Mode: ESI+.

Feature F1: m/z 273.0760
123.0442 100 C7H7O2+
273.0757 100 C15H13O5+ precursor
179.0341 51 C9H7O4+ (C6H6O lost)
151.0390 33 C8H7O3+
255.0651 32 C15H11O4+ (H2O lost)
107.0493 28 C7H7O+
227.0708 17 C14H11O3+ (CH2O2 lost)
95.0492 14 C6H7O+
153.0185 11 C7H5O4+
124.0473 7
180.0366 6
232.9279 4
152.0425 4
256.0686 4
86.0963 3
95.0856 2
245.0810 2
254.2477 2
215.0524 2
84.0812 1
121.0282 1
108.0528 1
214.9170 1
199.0747 1
120.0805 1
228.0734 1
249.1249 1
69.0700 1
What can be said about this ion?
[M+H]+ of C15H12O5; best candidate, uncertain: BIDD:ER0071, O=C1c2c(O)cc(O)cc2OCC1c1ccc(O)cc1. Likely class: Isoflavonoids. RT = 3.5 min.
Candidates for C15H12O5 [M+H]+, with the chance of each: BIDD:ER0071, O=C1c2c(O)cc(O)cc2OCC1c1ccc(O)cc1, p=53%; 6-Hydroxydihydrodaidzein, O=C1c2cc(O)c(O)cc2OCC1c1ccc(O)cc1, p=18%; 8-Hydroxydihydrodaidzein, O=C1c2ccc(O)c(O)c2OCC1c1ccc(O)cc1, p=5%; 7,8-dihydroxy-3-(4-hydroxyphenyl)-3,4-dihydrochromen-2-one, O=C1Oc2c(ccc(O)c2O)CC1c1ccc(O)cc1, p=4%; none of these, p=20%

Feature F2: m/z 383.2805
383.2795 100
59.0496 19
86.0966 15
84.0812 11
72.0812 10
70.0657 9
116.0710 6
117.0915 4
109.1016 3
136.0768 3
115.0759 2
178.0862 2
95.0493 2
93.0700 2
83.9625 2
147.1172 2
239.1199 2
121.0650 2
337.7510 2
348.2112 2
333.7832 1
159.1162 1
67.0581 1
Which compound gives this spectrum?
By mass alone: 147.1172 C11H15+, 136.0768 C8H10NO+, 116.0710 C5H10NO2+, 115.0759 C6H11O2+, 109.1016 C8H13+, 93.0700 C7H9+, 86.0966 C5H12N+, 84.0812 C5H10N+, 72.0812 C4H10N+, 70.0657 C4H8N+, 59.0496 C3H7O+. Commonly read as 86.0966 (leucine or isoleucine immonium), 84.0812 (lysine or pipecolate immonium), 70.0657 (proline immonium), though other structures fit. RT = 3.5 min

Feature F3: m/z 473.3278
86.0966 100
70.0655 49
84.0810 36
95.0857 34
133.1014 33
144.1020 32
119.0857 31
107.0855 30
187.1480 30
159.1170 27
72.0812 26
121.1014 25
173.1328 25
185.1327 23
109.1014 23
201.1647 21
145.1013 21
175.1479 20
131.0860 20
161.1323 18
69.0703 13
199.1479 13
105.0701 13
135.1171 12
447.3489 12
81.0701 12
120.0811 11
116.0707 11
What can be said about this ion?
By mass alone: 173.1328 C13H17+, 161.1323 C12H17+, 159.1170 C12H15+, 145.1013 C11H13+, 135.1171 C10H15+, 133.1014 C10H13+, 131.0860 C10H11+, 121.1014 C9H13+, 119.0857 C9H11+, 116.0707 C5H10NO2+, 109.1014 C8H13+, 107.0855 C8H11+, 105.0701 C8H9+, 95.0857 C7H11+, 86.0966 C5H12N+, 84.0810 C5H10N+, 81.0701 C6H9+, 72.0812 C4H10N+, 70.0655 C4H8N+, 69.0703 C5H9+. Commonly read as 86.0966 (leucine or isoleucine immonium), 84.0810 (lysine or pipecolate immonium), 70.0655 (proline immonium), though other structures fit. RT = 3.5 min

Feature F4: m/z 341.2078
182.1178 100 C10H16NO2+
114.0551 20 C5H8NO2+
183.1213 10
126.0551 7 C6H8NO2+
86.0966 7 C5H12N+
295.2014 6 C16H27N2O3+ (CH2O2 lost)
109.0649 4
69.0702 2
341.2063 2 C17H29N2O5+ precursor
140.0707 1
81.0702 1
95.0858 1
132.1022 1
121.1014 1
95.0496 1
Identity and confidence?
Ion C17H29N2O5+, likely [M+H]+ of C17H28N2O5; structure open. Likely class: Carboxylic acids and derivatives. A better scan would help confirm this. RT = 3.5 min

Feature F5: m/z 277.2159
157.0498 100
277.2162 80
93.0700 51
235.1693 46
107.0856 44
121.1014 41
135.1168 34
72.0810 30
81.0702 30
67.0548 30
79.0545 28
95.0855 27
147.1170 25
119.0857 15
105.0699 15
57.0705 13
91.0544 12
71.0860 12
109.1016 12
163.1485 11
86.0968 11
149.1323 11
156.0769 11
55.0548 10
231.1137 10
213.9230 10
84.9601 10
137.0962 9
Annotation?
Neutral losses: C3H6 to 235.1693. By mass alone: 163.1485 C12H19+, 149.1323 C11H17+, 147.1170 C11H15+, 135.1168 C10H15+, 121.1014 C9H13+, 119.0857 C9H11+, 109.1016 C8H13+, 107.0856 C8H11+, 105.0699 C8H9+, 95.0855 C7H11+, 93.0700 C7H9+, 91.0544 C7H7+, 86.0968 C5H12N+, 81.0702 C6H9+, 79.0545 C6H7+, 72.0810 C4H10N+, 71.0860 C5H11+, 67.0548 C5H7+, 57.0705 C4H9+, 55.0548 C4H7+. RT = 3.5 min

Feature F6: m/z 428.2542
428.2532 100 C24H34N3O4+ precursor
86.0966 34 C5H12N+
70.0655 32 C4H8N+
72.0811 19 C4H10N+
84.0812 17 C5H10N+
232.0640 17 C15H8N2O+•
95.0855 13 C7H11+
118.0865 12 C5H12NO2+
116.0712 10 C5H10NO2+
107.0858 6 C8H11+
81.0702 6 C6H9+
120.0812 6
110.0710 5 C5H8N3+
125.0965 4 C8H13O+
121.1012 4 C9H13+
362.3964 4
128.0707 4 C6H10NO2+
82.0650 4 C5H8N+
149.1336 4 C11H17+
130.0650 4 C9H8N+
419.1844 4
109.1016 3 C8H13+
132.1017 3 C6H14NO2+
84.0446 3 C4H6NO+
147.1166 3 C11H15+
143.0854 3 C11H11+
91.0542 3 C7H7+
68.0118 3
Annotation?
Ion formula probably C24H34N3O4+. Another ion of the same compound would help confirm this. RT = 3.5 min

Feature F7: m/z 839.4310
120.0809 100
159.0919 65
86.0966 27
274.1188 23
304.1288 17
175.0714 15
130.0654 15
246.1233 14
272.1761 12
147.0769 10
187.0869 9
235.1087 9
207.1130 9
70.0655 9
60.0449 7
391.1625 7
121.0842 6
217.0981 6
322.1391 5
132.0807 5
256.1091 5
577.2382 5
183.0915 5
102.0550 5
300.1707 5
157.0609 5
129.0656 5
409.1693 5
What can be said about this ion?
By mass alone: 159.0919 C10H11N2+, 132.0807 C9H10N+, 130.0654 C9H8N+, 86.0966 C5H12N+, 70.0655 C4H8N+, 60.0449 C2H6NO+. Commonly read as 159.0919 (tryptophan immonium), 130.0654 (indole methylene), 86.0966 (leucine or isoleucine immonium), though other structures fit. RT = 3.5 min

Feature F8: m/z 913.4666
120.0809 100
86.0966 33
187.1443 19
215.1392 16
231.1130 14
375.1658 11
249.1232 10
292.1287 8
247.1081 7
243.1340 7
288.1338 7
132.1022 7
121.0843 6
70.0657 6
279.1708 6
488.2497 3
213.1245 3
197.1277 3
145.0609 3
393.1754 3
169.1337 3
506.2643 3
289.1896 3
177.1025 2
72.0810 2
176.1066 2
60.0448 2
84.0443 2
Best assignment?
By mass alone: 86.0966 C5H12N+, 70.0657 C4H8N+. Commonly read as 86.0966 (leucine or isoleucine immonium), though other structures fit. RT = 3.5 min

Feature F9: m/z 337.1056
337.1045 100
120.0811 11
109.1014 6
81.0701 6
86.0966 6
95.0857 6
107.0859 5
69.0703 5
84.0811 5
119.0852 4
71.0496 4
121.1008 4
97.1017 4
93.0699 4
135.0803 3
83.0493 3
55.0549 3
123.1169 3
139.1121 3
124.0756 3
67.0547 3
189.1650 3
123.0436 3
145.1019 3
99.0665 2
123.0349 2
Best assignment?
Ranked ion formulas (unconfirmed): C12H21N2O7S+, score 0.21. By mass alone: 145.1019 C11H13+, 123.1169 C9H15+, 121.1008 C9H13+, 119.0852 C9H11+, 109.1014 C8H13+, 107.0859 C8H11+, 97.1017 C7H13+, 95.0857 C7H11+, 93.0699 C7H9+, 86.0966 C5H12N+, 84.0811 C5H10N+, 81.0701 C6H9+, 71.0496 C4H7O+, 69.0703 C5H9+, 67.0547 C5H7+, 55.0549 C4H7+. Commonly read as 86.0966 (leucine or isoleucine immonium), 84.0811 (lysine or pipecolate immonium), though other structures fit. RT = 3.5 min

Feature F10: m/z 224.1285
224.1286 100 C12H18NO3+ precursor
165.0547 42 C9H9O3+ (C3H9N lost)
93.0700 32 C7H9+
113.9639 22
141.9588 22
172.0461 21
121.0648 19 C8H9O+
159.9692 19
58.0657 18 C3H8N+
73.0288 17 C3H5O2+
155.9752 16
79.0544 10 C6H7+
178.1224 9 C11H16NO+ (CH2O2 lost)
177.9564 9
200.9729 8
60.0813 7 C3H10N+
89.0598 7
91.0544 7 C7H7+
125.0708 6
166.0585 5
176.9813 3
179.1259 3
69.0702 3 C5H9+
81.0700 3 C6H9+
199.9969 3
163.0403 3
207.1384 3
95.0857 3 C7H11+
Best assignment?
Ion formula probably C12H18NO3+. RT = 3.5 min

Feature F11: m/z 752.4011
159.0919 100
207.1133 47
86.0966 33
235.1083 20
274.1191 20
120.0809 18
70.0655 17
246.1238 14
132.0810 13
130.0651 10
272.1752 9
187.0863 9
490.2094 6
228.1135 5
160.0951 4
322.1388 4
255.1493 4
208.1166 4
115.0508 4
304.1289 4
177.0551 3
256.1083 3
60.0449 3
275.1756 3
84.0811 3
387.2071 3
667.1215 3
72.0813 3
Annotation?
By mass alone: 159.0919 C10H11N2+, 132.0810 C9H10N+, 130.0651 C9H8N+, 86.0966 C5H12N+, 70.0655 C4H8N+. Commonly read as 159.0919 (tryptophan immonium), 86.0966 (leucine or isoleucine immonium), 70.0655 (proline immonium), though other structures fit. RT = 3.5 min

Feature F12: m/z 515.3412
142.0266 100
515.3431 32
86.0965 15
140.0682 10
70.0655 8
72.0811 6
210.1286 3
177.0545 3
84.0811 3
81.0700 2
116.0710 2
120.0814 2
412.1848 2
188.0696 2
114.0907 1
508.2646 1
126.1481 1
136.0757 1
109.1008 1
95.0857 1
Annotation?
By mass alone: 86.0965 C5H12N+, 72.0811 C4H10N+, 70.0655 C4H8N+. Commonly read as 86.0965 (leucine or isoleucine immonium), though other structures fit. RT = 3.5 min

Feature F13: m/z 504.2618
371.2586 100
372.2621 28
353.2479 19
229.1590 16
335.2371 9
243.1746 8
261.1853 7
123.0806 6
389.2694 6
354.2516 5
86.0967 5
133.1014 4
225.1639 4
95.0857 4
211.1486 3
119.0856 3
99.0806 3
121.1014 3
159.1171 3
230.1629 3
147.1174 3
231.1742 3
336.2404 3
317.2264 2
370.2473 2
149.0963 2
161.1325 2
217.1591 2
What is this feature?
The ion is C24H42NO8S+. RT = 3.6 min

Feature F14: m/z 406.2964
371.2585 100 C24H35O3+ (H2O + NH3 lost)
353.2480 61 C24H33O2+ (2 H2O + NH3 lost)
335.2361 25 C24H31O+ (H9NO3 lost)
229.1586 21 C16H21O+
372.2615 19
307.2389 15
70.0656 14
95.0857 14 C7H11+
86.0966 14
119.0855 13 C9H11+
121.1012 13 C9H13+
243.1383 13
81.0701 11 C6H9+
123.0803 11 C8H11O+
109.1013 11 C8H13+
225.1640 10
147.1167 10 C11H15+
369.2431 10
145.1013 10 C11H13+
243.1745 10 C17H23O+
107.0855 9 C8H11+
159.1171 9 C12H15+
211.1481 9 C16H19+
317.2265 9 C24H29+ (H11NO4 lost)
67.0548 9 C5H7+
197.1318 9 C15H17+
180.1026 9 C10H14NO2+
93.0699 8 C7H9+
What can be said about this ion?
Ion C24H40NO4+, likely [M+NH4]+ of C24H36O4; structure open. Likely class: Steroids and steroid derivatives. A better scan would help confirm this. RT = 3.6 min.
Candidates for C24H36O4 [M+NH4]+, with the chance of each: 3,12-Diketocholanic acid, CC(CCC(=O)O)C1CCC2C3CCC4CC(=O)CCC4(C)C3CC(=O)C12C, p=39%; 3,6-Diketocholanic acid, CC(CCC(=O)O)C1CCC2C3CC(=O)C4CC(=O)CCC4(C)C3CCC12C, p=5%; none of these, p=56%

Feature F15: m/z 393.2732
70.0655 100 C4H8N+
87.0919 45 C4H11N2+
375.2648 44 C22H35N2O3+ (H2O lost)
149.0236 33 C8H5O3+
357.2541 33 C22H33N2O2+ (2 H2O lost)
150.0270 17
328.2268 15 C21H30NO2+ (CH7NO2 lost)
88.0759 14 C4H10NO+
393.2730 14 C22H37N2O4+ precursor
376.2675 11
121.1011 11 C9H13+
279.2066 10 C16H27N2O2+
358.2609 8
67.0546 8 C5H7+
243.1748 8 C17H23O+
93.0700 7 C7H9+
271.1693 7
109.1015 7 C8H13+
79.0547 6 C6H7+
71.0861 6 C5H11+
147.0810 6 C10H11O+
107.0856 6 C8H11+
95.0856 6 C7H11+
86.0966 5 C5H12N+
81.0702 5 C6H9+
225.1645 5
57.0705 5 C4H9+
253.1588 5
Which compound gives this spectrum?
Ion C22H37N2O4+, likely [M+H]+ of C22H36N2O4; structure open. RT = 3.6 min

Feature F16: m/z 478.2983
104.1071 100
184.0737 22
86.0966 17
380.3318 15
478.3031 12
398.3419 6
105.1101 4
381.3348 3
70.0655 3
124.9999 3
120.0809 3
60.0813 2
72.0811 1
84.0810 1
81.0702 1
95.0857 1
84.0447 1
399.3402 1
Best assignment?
Ranked ion formulas (unconfirmed): C27H44NO4S+, score 0.62. If C27H44NO4S+: fragment formulas: 398.3419 C27H44NO+, 380.3318 C27H42N+, 104.1071 C5H14NO+, 86.0966 C5H12N+. RT = 3.6 min

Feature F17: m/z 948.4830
169.0974 100 C8H13N2O2+
173.1286 60 C8H17N2O2+
70.0655 51 C4H8N+
141.1023 42 C7H13N2O+
86.0966 32 C5H12N+
316.1494 29
201.1235 28 C9H17N2O3+
282.1807 26
120.0809 22
486.2713 20
205.0975 18 C11H13N2O2+
188.0706 15 C11H10NO2+
318.1815 15 C17H24N3O3+
235.1080 10 C12H15N2O3+
170.1001 7
245.1289 6 C14H17N2O2+
487.2752 6
167.0816 5 C8H11N2O2+
229.1187 4
157.1335 4 C8H17N2O+
283.1841 4
60.0449 4 C2H6NO+
217.1342 4
174.1318 4
263.1029 4
186.1236 4
317.1548 3
351.2042 3
Which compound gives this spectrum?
Ion formula probably C47H66N9O12+. RT = 3.6 min

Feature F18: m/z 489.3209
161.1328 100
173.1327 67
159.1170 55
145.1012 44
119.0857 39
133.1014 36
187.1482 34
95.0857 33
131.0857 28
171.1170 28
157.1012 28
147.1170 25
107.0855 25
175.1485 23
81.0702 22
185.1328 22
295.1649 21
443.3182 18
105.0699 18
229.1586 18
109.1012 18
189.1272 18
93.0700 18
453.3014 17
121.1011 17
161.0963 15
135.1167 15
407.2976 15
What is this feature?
Neutral losses: 2 H2O to 453.3014, CH2O2 to 443.3182. By mass alone: 173.1327 C13H17+, 171.1170 C13H15+, 161.1328 C12H17+, 159.1170 C12H15+, 157.1012 C12H13+, 147.1170 C11H15+, 145.1012 C11H13+, 135.1167 C10H15+, 133.1014 C10H13+, 131.0857 C10H11+, 121.1011 C9H13+, 119.0857 C9H11+, 109.1012 C8H13+, 107.0855 C8H11+, 105.0699 C8H9+, 95.0857 C7H11+, 93.0700 C7H9+, 81.0702 C6H9+. RT = 3.6 min

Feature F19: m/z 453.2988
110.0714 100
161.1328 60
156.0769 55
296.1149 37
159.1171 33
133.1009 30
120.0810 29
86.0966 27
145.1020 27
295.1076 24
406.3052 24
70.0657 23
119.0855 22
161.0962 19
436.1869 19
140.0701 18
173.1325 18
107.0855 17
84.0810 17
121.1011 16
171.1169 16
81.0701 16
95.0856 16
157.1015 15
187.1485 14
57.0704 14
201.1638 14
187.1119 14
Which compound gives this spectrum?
By mass alone: 173.1325 C13H17+, 171.1169 C13H15+, 161.1328 C12H17+, 159.1171 C12H15+, 157.1015 C12H13+, 145.1020 C11H13+, 133.1009 C10H13+, 121.1011 C9H13+, 119.0855 C9H11+, 107.0855 C8H11+, 95.0856 C7H11+, 86.0966 C5H12N+, 84.0810 C5H10N+, 81.0701 C6H9+, 70.0657 C4H8N+, 57.0704 C4H9+. Commonly read as 86.0966 (leucine or isoleucine immonium), 84.0810 (lysine or pipecolate immonium), 70.0657 (proline immonium), though other structures fit. RT = 3.6 min

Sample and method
Species: Mus musculus
MS platform: QExactive
Material: feces
Time: 2 weeks
Strain: DBA/2J
Project: Mouse Paroxetine administration
